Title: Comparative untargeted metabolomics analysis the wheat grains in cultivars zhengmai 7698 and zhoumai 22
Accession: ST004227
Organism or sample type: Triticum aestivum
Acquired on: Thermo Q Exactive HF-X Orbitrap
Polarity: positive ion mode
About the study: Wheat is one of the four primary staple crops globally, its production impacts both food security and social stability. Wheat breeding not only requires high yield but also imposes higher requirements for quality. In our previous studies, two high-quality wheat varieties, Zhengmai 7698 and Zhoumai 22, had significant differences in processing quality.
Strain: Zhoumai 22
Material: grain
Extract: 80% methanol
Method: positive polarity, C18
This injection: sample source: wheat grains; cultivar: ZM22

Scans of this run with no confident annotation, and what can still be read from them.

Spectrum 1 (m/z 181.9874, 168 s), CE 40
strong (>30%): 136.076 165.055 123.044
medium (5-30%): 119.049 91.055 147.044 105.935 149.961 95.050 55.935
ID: Reads as inorganic or metal-containing ion. This scan alone may not settle the call. The spectrum may be mixed.

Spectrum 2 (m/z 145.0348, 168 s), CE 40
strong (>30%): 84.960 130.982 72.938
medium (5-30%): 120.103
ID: Reads as inorganic or metal-containing ion. This scan alone may not settle the call. The spectrum may be mixed.

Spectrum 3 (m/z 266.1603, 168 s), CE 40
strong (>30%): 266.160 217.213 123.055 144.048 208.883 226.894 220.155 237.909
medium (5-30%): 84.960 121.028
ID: Neutral losses: CH2O2 to 220.155. The spectrum may be mixed.

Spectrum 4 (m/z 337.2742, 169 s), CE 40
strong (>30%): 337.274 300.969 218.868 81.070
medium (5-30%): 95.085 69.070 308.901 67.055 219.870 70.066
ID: Low-mass fragments fit 95.085 C7H11+, 81.070 C6H9+, 70.066 C4H8N+, 69.070 C5H9+, 67.055 C5H7+.

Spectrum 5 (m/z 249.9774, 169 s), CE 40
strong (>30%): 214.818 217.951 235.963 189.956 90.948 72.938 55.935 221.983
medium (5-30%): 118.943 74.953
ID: Reads as inorganic or metal-containing ion.

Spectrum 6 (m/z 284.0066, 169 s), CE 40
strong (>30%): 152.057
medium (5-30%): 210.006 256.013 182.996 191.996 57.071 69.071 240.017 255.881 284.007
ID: Low-mass fragments fit 69.071 C5H9+, 57.071 C4H9+. The spectrum may be mixed.

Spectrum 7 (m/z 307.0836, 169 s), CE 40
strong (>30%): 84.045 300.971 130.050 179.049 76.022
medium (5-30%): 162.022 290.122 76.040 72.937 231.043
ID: Low-mass fragments fit 84.045 C4H6NO+, 76.040 C2H6NO2+.

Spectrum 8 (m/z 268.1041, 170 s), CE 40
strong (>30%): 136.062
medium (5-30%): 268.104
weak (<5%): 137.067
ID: Likely Adenosine, Nc1ncnc2c1ncn2C1OC(CO)C(O)C1O (C10H13N5O4, [M+H]+).
Possible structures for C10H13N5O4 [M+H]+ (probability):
  Adenosine, Nc1ncnc2c1ncn2C1OC(CO)C(O)C1O 0.75
  other 0.25
Peak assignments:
  136.062: C5H6N5+ protonated adenine
  268.104: C10H14N5O4+ (precursor)

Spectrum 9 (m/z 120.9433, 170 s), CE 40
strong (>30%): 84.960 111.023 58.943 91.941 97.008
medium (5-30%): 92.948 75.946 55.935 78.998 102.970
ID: Reads as inorganic or metal-containing ion. The spectrum may be mixed.

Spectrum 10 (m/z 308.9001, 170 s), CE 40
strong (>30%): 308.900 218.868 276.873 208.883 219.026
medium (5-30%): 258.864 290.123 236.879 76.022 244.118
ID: Reads as inorganic or metal-containing ion.

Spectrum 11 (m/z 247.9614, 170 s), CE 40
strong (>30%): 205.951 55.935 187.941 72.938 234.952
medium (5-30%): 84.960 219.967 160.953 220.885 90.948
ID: Reads as inorganic or metal-containing ion. The spectrum may be mixed.

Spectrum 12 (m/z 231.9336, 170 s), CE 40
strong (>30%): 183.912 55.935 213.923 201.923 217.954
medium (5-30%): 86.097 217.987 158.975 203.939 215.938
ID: Reads as inorganic or metal-containing ion. The spectrum may be mixed.

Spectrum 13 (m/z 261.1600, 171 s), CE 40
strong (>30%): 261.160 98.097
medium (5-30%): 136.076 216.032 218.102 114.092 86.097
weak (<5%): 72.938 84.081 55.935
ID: Tentative formulas, best first: C15H21N2O2+ (50% of fragment height). If right, neutral C15H20N2O2, [M+H]+. Assuming C15H21N2O2+: fragment formulas: 136.076 C8H10NO+, 114.092 C6H12NO+, 98.097 C6H12N+, 86.097 C5H12N+, 84.081 C5H10N+.

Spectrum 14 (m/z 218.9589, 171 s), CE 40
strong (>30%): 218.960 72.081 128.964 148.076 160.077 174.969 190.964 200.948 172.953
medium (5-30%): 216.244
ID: Reads as inorganic or metal-containing ion. The spectrum may be mixed.

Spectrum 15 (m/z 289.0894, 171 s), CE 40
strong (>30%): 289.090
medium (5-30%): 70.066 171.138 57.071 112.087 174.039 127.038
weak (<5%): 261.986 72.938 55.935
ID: Neutral losses: C6H10O5 to 127.038. Low-mass fragments fit 112.087 C5H10N3+, 70.066 C4H8N+, 57.071 C4H9+.
